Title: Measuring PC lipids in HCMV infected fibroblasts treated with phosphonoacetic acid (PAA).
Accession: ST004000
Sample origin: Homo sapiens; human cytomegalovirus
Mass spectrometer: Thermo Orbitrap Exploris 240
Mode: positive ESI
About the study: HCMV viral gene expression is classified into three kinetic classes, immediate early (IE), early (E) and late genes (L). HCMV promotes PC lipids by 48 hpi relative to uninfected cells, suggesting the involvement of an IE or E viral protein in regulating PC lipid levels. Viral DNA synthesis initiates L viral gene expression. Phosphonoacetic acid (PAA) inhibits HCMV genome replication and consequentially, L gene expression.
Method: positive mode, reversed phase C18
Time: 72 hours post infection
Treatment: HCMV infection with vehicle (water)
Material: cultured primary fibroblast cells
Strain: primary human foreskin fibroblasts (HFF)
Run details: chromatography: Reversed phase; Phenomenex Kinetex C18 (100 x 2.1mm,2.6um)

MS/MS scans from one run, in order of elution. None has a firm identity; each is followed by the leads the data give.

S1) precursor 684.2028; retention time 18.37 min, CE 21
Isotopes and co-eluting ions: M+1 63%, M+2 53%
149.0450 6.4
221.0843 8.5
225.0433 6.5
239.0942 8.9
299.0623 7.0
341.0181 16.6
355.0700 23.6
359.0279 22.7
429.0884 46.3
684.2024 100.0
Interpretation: Likely siloxane background ion. Estimated probability 0.95.

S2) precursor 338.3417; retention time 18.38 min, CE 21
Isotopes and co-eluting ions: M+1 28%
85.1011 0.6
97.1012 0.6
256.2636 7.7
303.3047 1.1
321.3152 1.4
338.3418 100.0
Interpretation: C22H44NO+; most likely C22H43NO as [M+H]+. No structure assigned. Estimated probability 0.89.
Peak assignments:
- 85.1011 C6H13+
- 97.1012 C7H13+
- 256.2636 C16H34NO+ (loss of C6H10)
- 303.3047 C22H39+ (loss of H2O + NH3)
- 321.3152 C22H41O+ (loss of NH3)
- 338.3418 C22H44NO+ (precursor)

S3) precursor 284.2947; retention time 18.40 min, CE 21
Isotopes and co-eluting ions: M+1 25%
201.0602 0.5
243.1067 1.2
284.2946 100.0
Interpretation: Best ion formula, uncertain: C18H38NO+. A better scan would help confirm this.

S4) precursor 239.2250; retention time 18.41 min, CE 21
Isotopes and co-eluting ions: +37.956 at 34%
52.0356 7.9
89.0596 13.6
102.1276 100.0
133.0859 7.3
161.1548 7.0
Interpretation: Not annotated.

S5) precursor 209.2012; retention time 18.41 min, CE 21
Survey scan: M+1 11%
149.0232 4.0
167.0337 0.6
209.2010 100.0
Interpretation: Composition C13H25N2+; not identified further. A better scan would help confirm this.

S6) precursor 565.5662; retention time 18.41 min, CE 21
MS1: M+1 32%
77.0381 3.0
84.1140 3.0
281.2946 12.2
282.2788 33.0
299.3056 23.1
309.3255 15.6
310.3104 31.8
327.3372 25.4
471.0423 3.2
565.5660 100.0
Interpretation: [M+H]+ of C36H72N2O2; probably N-[2-(hexadecanoylamino)ethyl]octadecanamide, CCCCCCCCCCCCCCCCCC(=O)NCCNC(=O)CCCCCCCCCCCCCCC or a near isomer. Estimated probability 0.71.
Possible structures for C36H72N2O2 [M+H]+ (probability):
- N-[2-(hexadecanoylamino)ethyl]octadecanamide, CCCCCCCCCCCCCCCCCC(=O)NCCNC(=O)CCCCCCCCCCCCCCC (71%)
- none of these (29%)
Peak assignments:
- 77.0381 C6H5+
- 281.2946 C18H37N2+
- 282.2788 C18H36NO+
- 299.3056 C18H39N2O+
- 309.3255 C20H41N2+
- 310.3104 C20H40NO+
- 327.3372 C20H43N2O+
- 565.5660 C36H73N2O2+ (precursor)

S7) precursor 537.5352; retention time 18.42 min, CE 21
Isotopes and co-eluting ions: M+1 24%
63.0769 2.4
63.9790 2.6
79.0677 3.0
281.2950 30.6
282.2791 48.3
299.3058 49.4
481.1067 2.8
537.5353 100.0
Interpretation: [M+H]+ of C34H68N2O2; probably N-[2-(hexadecanoylamino)ethyl]hexadecanamide, CCCCCCCCCCCCCCCC(=O)NCCNC(=O)CCCCCCCCCCCCCCC or a near isomer. Class: Fatty Acyls. Estimated probability 0.71.
Possible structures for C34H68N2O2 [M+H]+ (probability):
- N-[2-(hexadecanoylamino)ethyl]hexadecanamide, CCCCCCCCCCCCCCCC(=O)NCCNC(=O)CCCCCCCCCCCCCCC (71%)
- 2-hexyl-N-[2-(2-hexyldecanoylamino)ethyl]decanamide, CCCCCCCCC(CCCCCC)C(=O)NCCNC(=O)C(CCCCCC)CCCCCCCC (4%)
- none of these (25%)
Peak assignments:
- 281.2950 C18H37N2+
- 282.2791 C18H36NO+
- 299.3058 C18H39N2O+
- 537.5353 C34H69N2O2+ (precursor)

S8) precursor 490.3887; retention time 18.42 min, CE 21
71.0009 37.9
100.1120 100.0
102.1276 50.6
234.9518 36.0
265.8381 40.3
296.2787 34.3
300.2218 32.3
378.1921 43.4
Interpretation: Best ion formula, uncertain: C30H52NO4+. Estimated probability 0.51.
Peak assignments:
- 100.1120 C6H14N+
- 102.1276 C6H16N+

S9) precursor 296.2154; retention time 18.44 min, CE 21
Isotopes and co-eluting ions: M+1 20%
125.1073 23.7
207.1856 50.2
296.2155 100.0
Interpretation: Formula candidates: C16H30N3S+ (score 0.81, explains 95%). Under C16H30N3S+: fragment formulas: 207.1856 C13H23N2+, 125.1073 C7H13N2+.

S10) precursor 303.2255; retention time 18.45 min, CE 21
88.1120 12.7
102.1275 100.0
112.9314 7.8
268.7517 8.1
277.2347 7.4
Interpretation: Unassigned.

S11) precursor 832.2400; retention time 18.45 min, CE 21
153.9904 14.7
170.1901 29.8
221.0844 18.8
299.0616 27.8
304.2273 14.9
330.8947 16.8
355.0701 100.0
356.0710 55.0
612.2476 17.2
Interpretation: Likely siloxane background ion. Estimated probability 0.95.

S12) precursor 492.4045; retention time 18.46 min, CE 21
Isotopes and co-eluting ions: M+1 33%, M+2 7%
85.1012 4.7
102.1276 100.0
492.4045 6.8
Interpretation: Tentatively CCCCCCNC(=O)CCC(C)C1CCC2C3C(O)CC4CC(O)CCC4(C)C3CC(O)C12C or a related isomer (C30H53NO4, [M+H]+). Estimated probability 0.61.
Possible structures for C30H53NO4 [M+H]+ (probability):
- CCCCCCNC(=O)CCC(C)C1CCC2C3C(O)CC4CC(O)CCC4(C)C3CC(O)C12C (24%)
- CCCCCCNC(=O)CCC(C)C1CCC2C3C(O)C(O)C4CC(O)CCC4(C)C3CCC12C (in silico) (4%)
- none of these (72%)
Peak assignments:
- 85.1012 C6H13+
- 102.1276 C6H16N+
- 492.4045 C30H54NO4+ (precursor)

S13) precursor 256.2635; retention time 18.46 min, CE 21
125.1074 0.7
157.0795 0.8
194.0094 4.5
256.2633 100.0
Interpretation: Composition C16H34NO+; not identified further. May be an in-source fragment. The spectrum may be mixed.

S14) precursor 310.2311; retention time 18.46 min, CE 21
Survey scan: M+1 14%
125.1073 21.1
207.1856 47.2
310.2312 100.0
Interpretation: Best ion formula, uncertain: C17H32N3S+. Estimated probability 0.56.
Possible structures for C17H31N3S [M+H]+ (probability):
- N,N'-dicyclohexylthiomorpholine-4-carboximidamide, C1CCC(N=C(NC2CCCCC2)N2CCSCC2)CC1 (46%)
- none of these (54%)
Peak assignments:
- 125.1073 C7H13N2+
- 207.1856 C13H23N2+
- 310.2312 C17H32N3S+ (precursor)

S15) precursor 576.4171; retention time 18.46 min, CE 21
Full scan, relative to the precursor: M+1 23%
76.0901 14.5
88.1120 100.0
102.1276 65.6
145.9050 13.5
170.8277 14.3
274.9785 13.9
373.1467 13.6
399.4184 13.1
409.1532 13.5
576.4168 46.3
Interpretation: Formula candidates: C34H59NO4P+ (score 0.23, explains 49%).

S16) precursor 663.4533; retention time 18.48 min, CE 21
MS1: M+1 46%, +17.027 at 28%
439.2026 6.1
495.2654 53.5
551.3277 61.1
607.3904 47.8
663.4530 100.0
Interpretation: [M+H]+ of C42H63O4P, probably Tris(2,4-di-tert-butylphenyl)phosphate, CC(C)(C)c1ccc(OP(=O)(Oc2ccc(C(C)(C)C)cc2C(C)(C)C)Oc2ccc(C(C)(C)C)cc2C(C)(C)C)c(C(C)(C)C)c1. Class: Organic phosphoric acids and derivatives. Estimated probability 0.81.
Possible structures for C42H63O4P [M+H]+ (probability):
- Tris(2,4-di-tert-butylphenyl)phosphate, CC(C)(C)c1ccc(OP(=O)(Oc2ccc(C(C)(C)C)cc2C(C)(C)C)Oc2ccc(C(C)(C)C)cc2C(C)(C)C)c(C(C)(C)C)c1 (81%)
- none of these (19%)
Peak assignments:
- 439.2026 C26H32O4P+
- 495.2654 C30H40O4P+
- 551.3277 C34H48O4P+
- 607.3904 C38H56O4P+ (loss of C4H8)
- 663.4530 C42H64O4P+ (precursor)

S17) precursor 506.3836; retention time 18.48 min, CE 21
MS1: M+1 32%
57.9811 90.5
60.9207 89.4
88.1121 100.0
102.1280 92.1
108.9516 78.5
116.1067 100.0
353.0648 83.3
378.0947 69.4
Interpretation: Best ion formula, uncertain: C30H52NO5+. Some main peaks are unassigned, so the spectrum may be mixed.

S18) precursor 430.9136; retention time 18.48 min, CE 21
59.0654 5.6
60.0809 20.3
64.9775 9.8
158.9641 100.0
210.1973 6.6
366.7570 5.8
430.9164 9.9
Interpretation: Likely inorganic or metal-containing ion. A better scan would help confirm this. Estimated probability 0.78. The spectrum may be mixed.

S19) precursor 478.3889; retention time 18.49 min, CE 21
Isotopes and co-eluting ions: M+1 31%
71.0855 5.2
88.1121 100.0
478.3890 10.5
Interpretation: Best ion formula, uncertain: C29H52NO4+. Estimated probability 0.74.
Peak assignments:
- 71.0855 C5H11+
- 88.1121 C5H14N+
- 478.3890 C29H52NO4+ (precursor)

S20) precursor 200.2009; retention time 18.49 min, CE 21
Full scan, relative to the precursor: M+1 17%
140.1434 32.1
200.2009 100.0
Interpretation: C12H26NO+; most likely C12H25NO as [M+H]+. No structure assigned. Estimated probability 0.76.
Peak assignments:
- 140.1434 C9H18N+ (loss of C3H8O)
- 200.2009 C12H26NO+ (precursor)

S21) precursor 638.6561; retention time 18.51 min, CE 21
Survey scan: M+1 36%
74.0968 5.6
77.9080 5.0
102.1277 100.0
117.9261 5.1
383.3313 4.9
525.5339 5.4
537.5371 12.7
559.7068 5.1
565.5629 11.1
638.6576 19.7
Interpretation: Formula candidates: C40H84N3O2+ (score 0.26, explains 42%).

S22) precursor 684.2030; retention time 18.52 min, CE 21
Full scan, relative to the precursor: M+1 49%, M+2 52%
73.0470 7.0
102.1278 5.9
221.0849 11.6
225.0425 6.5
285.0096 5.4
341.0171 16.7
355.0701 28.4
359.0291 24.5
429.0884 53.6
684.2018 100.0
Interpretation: Likely siloxane background ion. Estimated probability 0.95.

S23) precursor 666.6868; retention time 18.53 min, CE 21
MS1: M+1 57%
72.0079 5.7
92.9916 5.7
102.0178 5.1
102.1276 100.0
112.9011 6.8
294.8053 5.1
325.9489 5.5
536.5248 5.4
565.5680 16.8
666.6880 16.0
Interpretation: Formula candidates: C42H88N3O2+ (score 0.44, explains 54%).

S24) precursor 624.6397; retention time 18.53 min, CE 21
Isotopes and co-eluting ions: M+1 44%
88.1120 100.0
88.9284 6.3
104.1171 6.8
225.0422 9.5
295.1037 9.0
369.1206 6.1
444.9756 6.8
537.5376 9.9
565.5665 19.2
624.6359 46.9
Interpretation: Neutral losses: C3H9N to 565.5665. Formula candidates: C39H82N3O2+ (score 0.14, explains 43%).

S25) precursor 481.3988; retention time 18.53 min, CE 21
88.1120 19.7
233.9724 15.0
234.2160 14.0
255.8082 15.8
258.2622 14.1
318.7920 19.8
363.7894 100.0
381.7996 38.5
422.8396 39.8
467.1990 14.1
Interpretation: Best ion formula, uncertain: C28H53N2O4+. This ion alone may not settle the call. Some main peaks are unassigned, so the spectrum may be mixed. The spectrum may be mixed.

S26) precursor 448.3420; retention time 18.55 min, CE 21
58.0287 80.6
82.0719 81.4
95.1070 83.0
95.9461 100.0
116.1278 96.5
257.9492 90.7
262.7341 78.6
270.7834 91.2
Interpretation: Best ion formula, uncertain: C27H46NO4+. Some main peaks are unassigned, so the spectrum may be mixed.

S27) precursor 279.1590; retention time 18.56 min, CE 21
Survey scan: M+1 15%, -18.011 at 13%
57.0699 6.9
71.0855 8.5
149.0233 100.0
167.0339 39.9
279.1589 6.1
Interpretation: [M+H]+ of C16H22O4; best candidate, uncertain: MEHP, CCCCC(CC)COC(=O)c1ccccc1C(=O)O. Estimated probability 0.67.
Possible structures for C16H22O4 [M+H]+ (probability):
- MEHP, CCCCC(CC)COC(=O)c1ccccc1C(=O)O (67%)
- Octyl hydrogen phthalate, CCCCCCCCOC(=O)c1ccccc1C(=O)O (4%)
- none of these (29%)
Peak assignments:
- 57.0699 C4H9+
- 71.0855 C5H11+
- 149.0233 C8H5O3+
- 167.0339 C8H7O4+
- 279.1589 C16H23O4+ (precursor)

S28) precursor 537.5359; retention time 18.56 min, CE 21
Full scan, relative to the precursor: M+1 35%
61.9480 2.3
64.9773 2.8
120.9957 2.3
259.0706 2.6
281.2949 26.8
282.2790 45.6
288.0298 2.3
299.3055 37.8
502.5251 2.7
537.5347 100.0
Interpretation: [M+H]+ of C34H68N2O2; probably N-[2-(hexadecanoylamino)ethyl]hexadecanamide, CCCCCCCCCCCCCCCC(=O)NCCNC(=O)CCCCCCCCCCCCCCC or a near isomer. Estimated probability 0.71.
Possible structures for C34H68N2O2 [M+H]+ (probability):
- N-[2-(hexadecanoylamino)ethyl]hexadecanamide, CCCCCCCCCCCCCCCC(=O)NCCNC(=O)CCCCCCCCCCCCCCC (71%)
- 2-hexyl-N-[2-(2-hexyldecanoylamino)ethyl]decanamide, CCCCCCCCC(CCCCCC)C(=O)NCCNC(=O)C(CCCCCC)CCCCCCCC (4%)
- none of these (25%)
Peak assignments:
- 281.2949 C18H37N2+
- 282.2790 C18H36NO+
- 299.3055 C18H39N2O+
- 537.5347 C34H69N2O2+ (precursor)

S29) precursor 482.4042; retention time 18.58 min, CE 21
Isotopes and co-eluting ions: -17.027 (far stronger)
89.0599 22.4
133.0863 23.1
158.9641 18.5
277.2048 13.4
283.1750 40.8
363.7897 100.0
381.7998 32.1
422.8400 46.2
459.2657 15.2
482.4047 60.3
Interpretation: Best ion formula, uncertain: C25H56NO7+. The call may need more than this one scan. Some main peaks are unassigned, so the spectrum may be mixed.

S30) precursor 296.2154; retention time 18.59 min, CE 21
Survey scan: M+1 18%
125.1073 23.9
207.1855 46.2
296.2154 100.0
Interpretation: Formula candidates: C16H30N3S+ (score 0.85, explains 95%). Under C16H30N3S+: fragments: 207.1855 C13H23N2+, 125.1073 C7H13N2+.
